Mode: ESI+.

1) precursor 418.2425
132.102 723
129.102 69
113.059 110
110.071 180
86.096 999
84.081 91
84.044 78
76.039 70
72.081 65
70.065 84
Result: Assigned ions: 132.102 C6H14NO2+, 86.096 C5H12N+. Best ion formula, uncertain: C20H36NO8+. Confidence 0.57. Observed at 28 s.

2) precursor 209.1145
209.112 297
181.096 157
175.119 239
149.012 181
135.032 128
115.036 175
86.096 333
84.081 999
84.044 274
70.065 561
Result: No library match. No confident formula. Small ions: 86.096 C5H12N+, 84.081 C5H10N+, 70.065 C4H8N+. Observed at 20 s.

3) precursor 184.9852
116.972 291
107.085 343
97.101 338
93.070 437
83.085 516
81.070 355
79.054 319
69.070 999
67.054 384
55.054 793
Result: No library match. No confident formula. Observed at 10 s.

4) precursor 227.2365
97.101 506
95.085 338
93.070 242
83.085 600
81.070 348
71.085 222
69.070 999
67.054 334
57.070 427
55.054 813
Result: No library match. No confident formula. Small ions: 83.085 C6H11+, 69.070 C5H9+, 55.054 C4H7+. Observed at 6 s.

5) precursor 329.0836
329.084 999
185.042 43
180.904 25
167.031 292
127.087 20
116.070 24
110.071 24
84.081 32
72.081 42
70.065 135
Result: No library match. No confident formula. Neutral losses: C6H10O5 to 167.031. Small ions: 84.081 C5H10N+, 72.081 C4H10N+, 70.065 C4H8N+. Observed at 20 s.

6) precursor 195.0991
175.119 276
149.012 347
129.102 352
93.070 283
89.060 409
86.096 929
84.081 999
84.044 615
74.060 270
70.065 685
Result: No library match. No confident formula. Small ions: 86.096 C5H12N+, 84.081 C5H10N+, 70.065 C4H8N+. Observed at 24 s.

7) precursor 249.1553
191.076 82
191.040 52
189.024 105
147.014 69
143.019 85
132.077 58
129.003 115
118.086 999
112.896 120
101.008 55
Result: Best ion formula, uncertain: C9H21N4O4+. This ion alone may not settle the call. Confidence 0.78. Observed at 18 s.

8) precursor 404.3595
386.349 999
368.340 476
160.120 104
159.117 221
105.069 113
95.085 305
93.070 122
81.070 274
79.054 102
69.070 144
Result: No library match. No confident formula. Neutral losses: H2O to 386.349. Small ions: 159.117 C12H15+, 95.085 C7H11+, 81.070 C6H9+. Observed at 9 s.

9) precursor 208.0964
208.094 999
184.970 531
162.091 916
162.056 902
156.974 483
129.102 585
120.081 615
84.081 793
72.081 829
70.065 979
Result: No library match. No confident formula. Neutral losses: CH2O2 to 162.091, C2H6O to 162.056. Small ions: 84.081 C5H10N+, 72.081 C4H10N+, 70.065 C4H8N+. Observed at 36 s.

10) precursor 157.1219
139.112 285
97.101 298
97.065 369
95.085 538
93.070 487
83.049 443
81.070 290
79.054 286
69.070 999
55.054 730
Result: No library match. No confident formula. Neutral losses: H2O to 139.112, C2H4O2 to 97.101. Small ions: 95.085 C7H11+, 69.070 C5H9+, 55.054 C4H7+. Observed at 3 s.

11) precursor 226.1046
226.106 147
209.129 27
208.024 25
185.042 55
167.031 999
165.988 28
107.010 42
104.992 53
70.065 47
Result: Peaks explained: 167.031 C6H8NaO4+, 107.010 C4H4NaO2+, 70.065 C4H8N+. Tentatively Acetylcarnitine, CC(=O)OC(CC(=O)O)C[N+](C)(C)C (C9H17NO4, [M+Na]+). Confidence 0.62. Observed at 18 s.
Candidates for C9H18NO4 [M+Na]+, with the chance of each: Acetylcarnitine, CC(=O)OC(CC(=O)O)C[N+](C)(C)C (62%); other (38%)

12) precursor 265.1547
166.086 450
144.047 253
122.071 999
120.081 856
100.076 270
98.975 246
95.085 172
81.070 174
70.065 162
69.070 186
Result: C14H21N2O3+; most likely C14H20N2O3 as [M+H]+. No structure assigned. This scan alone may not settle the call. Confidence 0.71. Observed at 37 s.

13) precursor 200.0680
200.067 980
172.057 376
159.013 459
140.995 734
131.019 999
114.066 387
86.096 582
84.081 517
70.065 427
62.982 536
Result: Ion formula C7H15KNO3+; adduct and structure open. This ion alone may not settle the call. Observed at 18 s.

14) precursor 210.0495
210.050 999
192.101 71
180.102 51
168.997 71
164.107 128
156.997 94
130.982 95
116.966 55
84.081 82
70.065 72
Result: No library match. No confident formula. Observed at 35 s.

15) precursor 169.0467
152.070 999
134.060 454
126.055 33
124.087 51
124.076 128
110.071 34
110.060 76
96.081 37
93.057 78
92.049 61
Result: Best ion formula, uncertain: C6H10NaO4+. This ion alone may not settle the call. Some main peaks are unassigned, so the spectrum may be mixed. Observed at 23 s.

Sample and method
Organism: Mus musculus
Acquired on: Q Exactive
Health: uninfected
Method: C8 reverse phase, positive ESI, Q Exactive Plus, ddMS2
Material: stomach tissue
Time: 12 days
Stomach position: right
Study: Mice GIMap Stomach Positive
